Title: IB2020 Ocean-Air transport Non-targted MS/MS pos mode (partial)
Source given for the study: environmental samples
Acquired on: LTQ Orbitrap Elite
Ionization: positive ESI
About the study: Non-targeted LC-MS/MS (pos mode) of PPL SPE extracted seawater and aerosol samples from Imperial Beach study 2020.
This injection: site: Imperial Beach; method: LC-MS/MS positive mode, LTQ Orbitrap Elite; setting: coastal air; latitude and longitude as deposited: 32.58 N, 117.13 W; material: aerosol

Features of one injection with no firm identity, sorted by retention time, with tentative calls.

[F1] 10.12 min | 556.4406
(53.968 2)  (56.954 2)  (57.070 6)(C4H9+)
(63.009 2)  (71.085 16)(C5H11+)  (73.065 6)(C4H9O+)
(83.086 2)  (85.101 16)(C6H13+)  (87.044 5)(C4H7O2+)
(88.875 2)  (89.059 100)(C4H9O2+)  (97.101 4)(C7H13+)
(99.117 4)  (106.025 2)  (107.070 10)(C4H11O3+)
(111.116 4)  (113.132 2)  (117.090 7)(C6H13O2+)
(130.086 3)  (131.069 3)  (133.085 87)(C6H13O3+)
(152.023 3)  (169.195 2)  (177.112 20)(C8H17O4+)
(221.138 2)  (257.247 2)  (263.053 2)
(277.787 2)
ID: [M+NH4]+ of C28H58O9; a weak lead is Octaethylene glycol monododecyl ether, CCCCCCCCCCCCOCCOCCOCCOCCOCCOCCOCCOCCO or something close to it. Class: Organooxygen compounds.
Possible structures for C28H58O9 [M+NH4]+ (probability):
Octaethylene glycol monododecyl ether, CCCCCCCCCCCCOCCOCCOCCOCCOCCOCCOCCOCCO: 0.56
not listed: 0.44

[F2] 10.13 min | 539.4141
(57.068 6)  (57.071 11)(C4H9+)  (58.076 5)
(58.969 5)  (61.970 4)  (71.024 5)
(71.086 16)(C5H11+)  (82.880 6)  (85.101 19)(C6H13+)
(87.006 5)  (87.044 8)(C4H7O2+)  (89.059 100)(C4H9O2+)
(99.117 6)(C7H15+)  (107.070 11)(C4H11O3+)  (117.091 5)(C6H13O2+)
(119.139 6)  (133.085 65)(C6H13O3+)  (177.111 11)(C8H17O4+)
(183.183 5)  (187.873 5)  (268.240 6)
(344.761 6)  (419.938 5)  (457.328 11)
(459.296 9)  (506.106 9)
ID: [M+H]+ of C28H58O9; a weak lead is Octaethylene glycol monododecyl ether, CCCCCCCCCCCCOCCOCCOCCOCCOCCOCCOCCOCCO or something close to it.
Possible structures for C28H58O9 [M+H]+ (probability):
Octaethylene glycol monododecyl ether, CCCCCCCCCCCCOCCOCCOCCOCCOCCOCCOCCOCCO: 0.68
not listed: 0.32

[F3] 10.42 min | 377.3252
(56.988 7)  (57.070 20)(C4H9+)  (57.958 7)
(59.049 10)(C3H7O+)  (68.029 7)  (71.085 43)(C5H11+)
(82.012 8)  (85.101 58)(C6H13+)  (89.059 100)
(95.085 19)(C7H11+)  (109.101 15)(C8H13+)  (117.090 14)(C6H13O2+)
(133.065 7)  (133.085 64)  (135.115 14)(C10H15+)
(148.838 9)  (195.123 43)(C8H19O5+)  (239.975 8)
(253.892 8)  (273.713 9)  (282.338 8)
(285.747 10)  (359.292 9)
ID: [M+H]+ of C21H44O5; a weak lead is 2-[2-[2-(2-tridecoxyethoxy)ethoxy]ethoxy]ethanol, CCCCCCCCCCCCCOCCOCCOCCOCCO or something close to it.
Possible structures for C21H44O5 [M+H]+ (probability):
2-[2-[2-(2-tridecoxyethoxy)ethoxy]ethoxy]ethanol, CCCCCCCCCCCCCOCCOCCOCCOCCO: 0.54
not listed: 0.46

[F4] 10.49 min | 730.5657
(57.070 8)(C4H9+)  (58.900 3)  (59.047 17)
(59.050 100)(C3H7O+)  (99.080 5)(C6H11O+)  (101.096 5)(C6H13O+)
(110.025 3)  (115.074 6)(C6H11O2+)  (115.111 46)(C7H15O+)
(117.091 44)(C6H13O2+)  (135.102 3)  (173.153 81)(C10H21O2+)
(272.716 3)  (339.983 3)  (373.424 3)
(496.065 3)  (594.715 3)
ID: [M+NH4]+ of C37H76O12; a weak lead is CCCCOCC(C)OCC(C)OCC(C)OCC(C)OCC(C)OCC(C)OCC(C)OCC(C)OCC(C)OCC(C)OCC(C)O or something close to it. Class: Organooxygen compounds.
Possible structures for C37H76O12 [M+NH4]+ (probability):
CCCCOCC(C)OCC(C)OCC(C)OCC(C)OCC(C)OCC(C)OCC(C)OCC(C)OCC(C)OCC(C)OCC(C)O: 0.34
CCCCOC(C)COC(C)COC(C)COC(C)COC(C)COC(C)COC(C)COC(C)COC(C)COC(C)COC(C)CO: 0.23
CCCCOCCCOCCCOCCCOCCCOCCCOCCCOCCCOCCCOCCCOCCCOCCCO: 0.04
not listed: 0.39

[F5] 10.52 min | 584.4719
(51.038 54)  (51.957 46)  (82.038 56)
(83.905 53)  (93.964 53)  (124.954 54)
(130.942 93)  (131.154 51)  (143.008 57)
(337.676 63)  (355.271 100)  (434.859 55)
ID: Composition C30H66NO9+; not identified further. This scan alone may not settle the call.

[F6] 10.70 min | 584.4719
(57.070 6)(C4H9+)  (59.050 12)(C3H7O+)  (69.070 2)
(71.085 17)(C5H11+)  (73.065 3)  (83.085 3)
(85.101 12)(C6H13+)  (87.043 5)(C4H7O2+)  (89.059 100)(C4H9O2+)
(97.101 4)  (99.116 3)  (101.096 7)(C6H13O+)
(107.070 9)(C4H11O3+)  (111.117 2)  (115.074 3)
(117.091 9)(C6H13O2+)  (130.085 4)  (131.070 3)
(133.086 97)(C6H13O3+)  (151.096 3)  (159.137 5)(C9H19O2+)
(177.112 24)(C8H17O4+)  (221.137 3)  (239.147 3)
(283.175 2)  (285.276 2)  (327.200 2)
(371.225 3)
ID: [M+NH4]+ of C30H62O9; a weak lead is CCCCCCCCCCCCCCOCCOCCOCCOCCOCCOCCOCCOCCO or something close to it.
Possible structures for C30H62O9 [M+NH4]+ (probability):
CCCCCCCCCCCCCCOCCOCCOCCOCCOCCOCCOCCOCCO: 0.42
not listed: 0.58

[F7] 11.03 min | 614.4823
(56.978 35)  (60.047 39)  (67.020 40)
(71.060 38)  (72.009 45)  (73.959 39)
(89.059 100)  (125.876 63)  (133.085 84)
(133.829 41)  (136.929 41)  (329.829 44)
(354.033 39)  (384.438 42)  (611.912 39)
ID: Ion formula probably C31H68NO10+.

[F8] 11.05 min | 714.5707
(57.034 3)  (57.068 7)  (57.070 21)(C4H9+)
(59.047 9)  (59.050 32)(C3H7O+)  (69.070 4)
(71.085 100)(C5H11+)  (83.085 4)(C6H11+)  (97.101 11)(C7H13+)
(99.080 3)  (101.060 2)  (101.096 4)(C6H13O+)
(103.075 5)(C5H11O2+)  (111.116 4)(C8H15+)  (113.132 15)(C8H17+)
(115.075 5)(C6H11O2+)  (117.091 51)(C6H13O2+)  (133.085 2)
(135.101 3)  (161.117 2)  (171.174 6)(C11H23O+)
(175.133 5)(C9H19O3+)  (233.174 5)(C12H25O4+)
ID: Ion formula probably C37H80NO11+.

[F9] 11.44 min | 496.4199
(57.068 1)  (57.071 4)  (71.085 11)(C5H11+)
(73.065 1)  (85.101 11)(C6H13+)  (87.044 2)
(89.059 88)  (99.117 2)  (107.070 9)(C4H11O3+)
(113.132 1)  (117.091 2)  (127.148 1)
(130.086 4)  (133.086 100)  (141.164 1)
(151.096 6)(C6H15O4+)  (177.090 2)  (177.112 27)
(195.122 7)(C8H19O5+)  (197.226 2)  (221.138 1)
(239.148 9)(C10H23O6+)  (283.174 33)(C12H27O7+)
ID: Likely formula C26H54O7 ([M+NH4]+, ion C26H58NO7+).
Possible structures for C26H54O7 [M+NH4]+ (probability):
3,6,9,12,15,18-Hexaoxadotriacontan-1-ol, CCCCCCCCCCCCCCOCCOCCOCCOCCOCCOCCO: 0.30
CCCCCCCCCCCCC(C)OCCOCCOCCOCCOCCOCCO (in silico): 0.07
not listed: 0.63

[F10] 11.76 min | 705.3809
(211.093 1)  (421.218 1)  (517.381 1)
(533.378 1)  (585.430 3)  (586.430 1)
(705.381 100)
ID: Ion formula probably C36H58NaO12+. This scan alone may not settle the call.

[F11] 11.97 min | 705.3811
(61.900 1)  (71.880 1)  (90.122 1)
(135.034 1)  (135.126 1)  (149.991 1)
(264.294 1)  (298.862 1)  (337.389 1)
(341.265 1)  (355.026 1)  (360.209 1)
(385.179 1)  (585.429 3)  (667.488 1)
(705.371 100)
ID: Ion formula probably C36H58NaO12+. This scan alone may not settle the call.

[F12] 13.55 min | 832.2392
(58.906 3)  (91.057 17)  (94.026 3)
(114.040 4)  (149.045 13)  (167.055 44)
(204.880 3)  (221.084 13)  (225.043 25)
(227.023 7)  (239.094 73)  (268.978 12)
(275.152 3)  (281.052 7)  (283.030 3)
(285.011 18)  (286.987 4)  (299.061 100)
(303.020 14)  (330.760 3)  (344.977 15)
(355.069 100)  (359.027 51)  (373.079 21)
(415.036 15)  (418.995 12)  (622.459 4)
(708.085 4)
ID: Likely siloxane background ion.

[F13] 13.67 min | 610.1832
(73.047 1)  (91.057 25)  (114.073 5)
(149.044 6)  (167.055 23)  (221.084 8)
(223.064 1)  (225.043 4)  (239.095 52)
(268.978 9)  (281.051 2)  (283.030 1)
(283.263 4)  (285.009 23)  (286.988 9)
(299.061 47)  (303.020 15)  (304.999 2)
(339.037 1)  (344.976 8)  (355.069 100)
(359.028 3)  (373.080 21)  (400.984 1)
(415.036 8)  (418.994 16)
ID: Likely siloxane background ion.

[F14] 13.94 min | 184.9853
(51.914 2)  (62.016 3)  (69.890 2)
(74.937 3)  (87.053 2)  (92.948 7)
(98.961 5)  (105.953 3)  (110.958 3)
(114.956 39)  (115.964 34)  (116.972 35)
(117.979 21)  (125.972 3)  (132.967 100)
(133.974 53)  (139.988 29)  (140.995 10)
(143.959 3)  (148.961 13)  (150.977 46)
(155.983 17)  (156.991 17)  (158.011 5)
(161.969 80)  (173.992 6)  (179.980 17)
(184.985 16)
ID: Likely inorganic or metal-containing ion.

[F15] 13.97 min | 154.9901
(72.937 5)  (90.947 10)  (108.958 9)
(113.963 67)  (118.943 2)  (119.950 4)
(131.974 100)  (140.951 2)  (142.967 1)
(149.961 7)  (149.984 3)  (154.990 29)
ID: Likely inorganic or metal-containing ion.

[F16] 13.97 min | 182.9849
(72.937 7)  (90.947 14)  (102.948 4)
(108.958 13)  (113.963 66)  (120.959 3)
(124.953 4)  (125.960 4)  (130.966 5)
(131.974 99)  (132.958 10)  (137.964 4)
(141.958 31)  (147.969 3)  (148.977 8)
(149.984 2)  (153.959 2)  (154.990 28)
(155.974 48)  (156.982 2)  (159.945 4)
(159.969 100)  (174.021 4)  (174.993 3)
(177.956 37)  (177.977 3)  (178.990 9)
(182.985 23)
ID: Likely inorganic or metal-containing ion.

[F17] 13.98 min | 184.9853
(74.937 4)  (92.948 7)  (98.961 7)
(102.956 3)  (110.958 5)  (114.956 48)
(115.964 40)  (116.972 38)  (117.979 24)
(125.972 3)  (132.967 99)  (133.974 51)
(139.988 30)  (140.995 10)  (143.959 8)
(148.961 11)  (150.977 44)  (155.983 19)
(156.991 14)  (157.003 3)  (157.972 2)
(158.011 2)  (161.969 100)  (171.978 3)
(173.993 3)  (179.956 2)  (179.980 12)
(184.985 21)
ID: Likely inorganic or metal-containing ion.

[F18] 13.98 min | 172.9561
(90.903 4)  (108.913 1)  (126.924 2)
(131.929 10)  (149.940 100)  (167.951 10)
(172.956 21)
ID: Likely inorganic or metal-containing ion.

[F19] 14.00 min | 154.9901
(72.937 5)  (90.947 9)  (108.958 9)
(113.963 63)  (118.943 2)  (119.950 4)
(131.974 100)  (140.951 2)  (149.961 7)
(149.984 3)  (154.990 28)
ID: Likely inorganic or metal-containing ion.
